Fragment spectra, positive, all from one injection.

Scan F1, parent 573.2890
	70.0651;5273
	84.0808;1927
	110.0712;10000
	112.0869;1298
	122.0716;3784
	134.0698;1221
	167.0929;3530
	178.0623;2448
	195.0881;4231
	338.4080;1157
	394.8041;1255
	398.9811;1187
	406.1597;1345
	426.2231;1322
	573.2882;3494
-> Ion C25H37N10O6+, likely [M+H]+ of C25H36N10O6; structure open. Confidence 0.88. Observed at 14.8 min. Collision energy 50.
Possible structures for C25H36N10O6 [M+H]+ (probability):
- NCC(=O)NC(Cc1cnc[nH]1)C(=O)NC(CCCN=C(N)N)C(=O)NCC(=O)NC(Cc1ccccc1)C(=O)O 0.15
- N=C(N)NCCCC(NC(=O)CNC(=O)C(Cc1cnc[nH]1)NC(=O)CN)C(=O)NC(Cc1ccccc1)C(=O)O (in silico) 0.04
- none of these 0.81
Assigned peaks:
- m/z 70.0651 C4H8N+
- m/z 84.0808 C5H10N+
- m/z 110.0712 C5H8N3+
- m/z 112.0869 C5H10N3+
- m/z 122.0716 C6H8N3+
- m/z 167.0929 C7H11N4O+
- m/z 178.0623 C10H10O3+•
- m/z 195.0881 C8H11N4O2+
- m/z 406.1597 C17H22N6O6+•
- m/z 573.2882 C25H37N10O6+ precursor

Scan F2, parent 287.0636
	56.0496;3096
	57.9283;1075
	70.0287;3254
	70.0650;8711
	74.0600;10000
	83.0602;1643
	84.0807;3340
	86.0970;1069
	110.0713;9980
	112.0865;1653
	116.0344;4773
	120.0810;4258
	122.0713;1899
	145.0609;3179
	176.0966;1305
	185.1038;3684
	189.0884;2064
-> Ion C7H16N2O8P+, likely [M+H]+ of C7H15N2O8P; structure open. This scan alone may not settle the call. Confidence 0.79. The spectrum may be mixed. Observed at 14.8 min. Collision energy 50.
Possible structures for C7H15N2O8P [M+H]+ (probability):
- CC(O)C(N)C(=O)NC(COP(=O)(O)O)C(=O)O (in silico) 0.12
- none of these 0.88
Assigned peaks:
- m/z 56.0496 C3H6N+
- m/z 70.0287 C3H4NO+
- m/z 70.0650 C4H8N+
- m/z 74.0600 C3H8NO+
- m/z 83.0602 C4H7N2+
- m/z 84.0807 C5H10N+
- m/z 86.0970 C5H12N+
- m/z 116.0344 C4H6NO3+
- m/z 145.0609 C5H9N2O3+

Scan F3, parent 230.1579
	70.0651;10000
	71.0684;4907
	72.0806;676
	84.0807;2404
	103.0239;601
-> Composition C11H21N2O3+; not identified further. What was isolated is the M+1 isotope of that ion. Confidence 0.93. Observed at 14.8 min. Collision energy 50.

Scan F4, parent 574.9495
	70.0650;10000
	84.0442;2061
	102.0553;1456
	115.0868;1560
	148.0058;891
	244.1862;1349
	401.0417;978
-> Low-mass fragments fit 115.0868 C5H11N2O+, 102.0553 C4H8NO2+, 84.0442 C4H6NO+, 70.0650 C4H8N+. Commonly read as 84.0442 (glutamate or glutamine fragment), 70.0650 (proline immonium), though other structures fit. The spectrum may be mixed. Observed at 14.8 min. Collision energy 50.

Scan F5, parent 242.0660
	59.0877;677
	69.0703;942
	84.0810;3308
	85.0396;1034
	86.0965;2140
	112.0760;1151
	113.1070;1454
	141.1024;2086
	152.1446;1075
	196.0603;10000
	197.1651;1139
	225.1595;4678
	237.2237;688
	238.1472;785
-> Ion C10H12NO6+, likely [M+H]+ of C10H11NO6; structure open. The spectrum may be mixed. Observed at 14.8 min. Collision energy 50.

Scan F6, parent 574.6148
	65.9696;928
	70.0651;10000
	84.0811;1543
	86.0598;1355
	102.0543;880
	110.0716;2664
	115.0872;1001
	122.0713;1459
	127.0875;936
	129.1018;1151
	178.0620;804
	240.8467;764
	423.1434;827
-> Low-mass fragments fit 129.1018 C6H13N2O+, 122.0713 C6H8N3+, 110.0716 C5H8N3+, 86.0598 C4H8NO+, 84.0811 C5H10N+, 70.0651 C4H8N+. Commonly read as 110.0716 (histidine immonium), 84.0811 (lysine or pipecolate immonium), 70.0651 (proline immonium), though other structures fit. The spectrum may be mixed. Observed at 14.8 min. Collision energy 50.

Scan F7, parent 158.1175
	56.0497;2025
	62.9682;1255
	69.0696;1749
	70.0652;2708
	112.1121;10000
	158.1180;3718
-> Ion C8H16NO2+, likely [M+H]+ of C8H15NO2; structure open. Confidence 0.88. Observed at 14.9 min. Collision energy 50.
Assigned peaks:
- m/z 56.0497 C3H6N+
- m/z 69.0696 C5H9+ (loss of C3H7NO2)
- m/z 70.0652 C4H8N+ (loss of C4H8O2)
- m/z 112.1121 C7H14N+ (loss of CH2O2)
- m/z 158.1180 C8H16NO2+ precursor

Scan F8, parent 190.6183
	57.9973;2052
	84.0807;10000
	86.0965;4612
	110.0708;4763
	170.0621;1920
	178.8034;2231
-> Not annotated. Observed at 14.9 min. Collision energy 50.

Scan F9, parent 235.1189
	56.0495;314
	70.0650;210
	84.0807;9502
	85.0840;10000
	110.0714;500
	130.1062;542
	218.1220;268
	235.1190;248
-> Composition C11H15N4O2+; not identified further. This scan alone may not settle the call. Some main peaks are unassigned, so the spectrum may be mixed. The spectrum may be mixed. Observed at 14.9 min. Collision energy 50.

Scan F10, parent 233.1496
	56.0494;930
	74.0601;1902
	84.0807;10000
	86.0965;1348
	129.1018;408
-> Low-mass fragments fit 86.0965 C5H12N+, 84.0807 C5H10N+, 74.0601 C3H8NO+, 56.0494 C3H6N+. Commonly read as 84.0807 (lysine or pipecolate immonium), though other structures fit. Observed at 14.9 min. Collision energy 50.

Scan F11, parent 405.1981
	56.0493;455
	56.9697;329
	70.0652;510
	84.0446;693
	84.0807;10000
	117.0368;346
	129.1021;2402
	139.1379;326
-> [M+H]+ of C16H28N4O8; a weak lead is Lys-Glu-Glu, NCCCCC(N)C(=O)NC(CCC(=O)O)C(=O)NC(CCC(=O)O)C(=O)O or something close to it. Confidence 0.51. Observed at 14.9 min. Collision energy 50.
Possible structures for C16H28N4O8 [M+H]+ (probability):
- Lys-Glu-Glu, NCCCCC(N)C(=O)NC(CCC(=O)O)C(=O)NC(CCC(=O)O)C(=O)O 0.18
- Glu-Lys-Glu, NCCCCC(NC(=O)C(N)CCC(=O)O)C(=O)NC(CCC(=O)O)C(=O)O 0.06
- none of these 0.76
Assigned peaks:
- m/z 56.0493 C3H6N+
- m/z 70.0652 C4H8N+
- m/z 84.0446 C4H6NO+
- m/z 84.0807 C5H10N+
- m/z 129.1021 C6H13N2O+

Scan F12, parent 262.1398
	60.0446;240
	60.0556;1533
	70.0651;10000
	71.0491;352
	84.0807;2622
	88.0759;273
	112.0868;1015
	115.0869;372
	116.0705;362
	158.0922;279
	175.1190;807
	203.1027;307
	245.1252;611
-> Ion C10H20N3O5+, likely [M+H]+ of C10H19N3O5; structure open. Confidence 0.78. The spectrum may be mixed. Observed at 14.9 min. Collision energy 50.
Assigned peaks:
- m/z 70.0651 C4H8N+
- m/z 84.0807 C5H10N+
- m/z 112.0868 C5H10N3+

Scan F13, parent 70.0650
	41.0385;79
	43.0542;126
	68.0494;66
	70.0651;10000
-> Composition C4H8N+; not identified further. May be an in-source fragment. Confidence 0.99. Observed at 14.9 min. Collision energy 50.
Assigned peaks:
- m/z 41.0385 C3H5+ (loss of CH3N)
- m/z 43.0542 C3H7+ (loss of HCN)
- m/z 70.0651 C4H8N+ precursor

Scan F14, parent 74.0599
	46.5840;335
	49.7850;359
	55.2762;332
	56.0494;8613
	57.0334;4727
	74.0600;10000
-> Ion C3H8NO+, likely [M+H]+ of C3H7NO; structure open. Confidence 0.89. Observed at 14.9 min. Collision energy 50.
Possible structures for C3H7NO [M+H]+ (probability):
- Aminoacetone, CC(=O)CN 0.39
- Propanamide, CCC(N)=O 0.09
- 2-aminoprop-2-en-1-ol, C=C(N)CO 0.03
- none of these 0.49
Assigned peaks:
- m/z 56.0494 C3H6N+ (loss of H2O)
- m/z 57.0334 C3H5O+ (loss of NH3)
- m/z 74.0600 C3H8NO+ precursor

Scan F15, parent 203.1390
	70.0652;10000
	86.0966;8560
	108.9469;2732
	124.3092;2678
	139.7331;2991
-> Ion formula probably C9H19N2O3+. Confidence 0.90. Observed at 14.9 min. Collision energy 50.
Possible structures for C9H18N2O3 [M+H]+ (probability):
- Leu-ala, CC(C)CC(N)C(=O)NC(C)C(=O)O 0.10
- Ala-Ile, CCC(C)C(NC(=O)C(C)N)C(=O)O 0.04
- Ala-Leu, CC(C)CC(NC(=O)C(C)N)C(=O)O 0.03
- none of these 0.83
Assigned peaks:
- m/z 70.0652 C4H8N+
- m/z 86.0966 C5H12N+

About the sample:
Species: Escherichia coli
Acquired on: Thermo Orbitrap Exploris 240
Run details: material: culture supernatant; dose: 4x MIC; strain: clinical isolate; time: 4 h
Dataset: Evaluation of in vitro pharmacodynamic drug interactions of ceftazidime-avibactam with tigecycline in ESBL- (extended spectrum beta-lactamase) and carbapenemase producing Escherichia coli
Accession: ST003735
